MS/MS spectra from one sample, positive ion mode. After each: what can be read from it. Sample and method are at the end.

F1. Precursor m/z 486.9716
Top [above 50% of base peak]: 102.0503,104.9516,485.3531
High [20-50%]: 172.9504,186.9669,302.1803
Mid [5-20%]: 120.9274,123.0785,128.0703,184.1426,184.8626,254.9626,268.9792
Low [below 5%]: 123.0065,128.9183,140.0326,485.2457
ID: Likely inorganic or metal-containing ion. This scan alone may not settle the call. (p = 0.77). Eluted at 8.9 min.

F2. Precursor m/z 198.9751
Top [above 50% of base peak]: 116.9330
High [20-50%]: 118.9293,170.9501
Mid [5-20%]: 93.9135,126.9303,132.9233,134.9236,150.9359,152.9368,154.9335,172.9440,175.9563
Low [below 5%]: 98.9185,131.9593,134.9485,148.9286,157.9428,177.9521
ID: Likely inorganic or metal-containing ion. (p = 0.80). Eluted at 9.0 min.

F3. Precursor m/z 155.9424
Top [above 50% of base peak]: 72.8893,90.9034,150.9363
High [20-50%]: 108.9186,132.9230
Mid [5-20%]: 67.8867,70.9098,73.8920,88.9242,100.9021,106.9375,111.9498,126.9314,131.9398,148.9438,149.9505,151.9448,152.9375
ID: Likely inorganic or metal-containing ion. (p = 0.80). Eluted at 9.2 min.

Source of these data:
MS platform: impact HD
This injection: material: culture supernatant (exometabolome); extract: methanol; C18 solid phase extraction; run type: medium control
Project: Pseudo-nitzschia multistriata
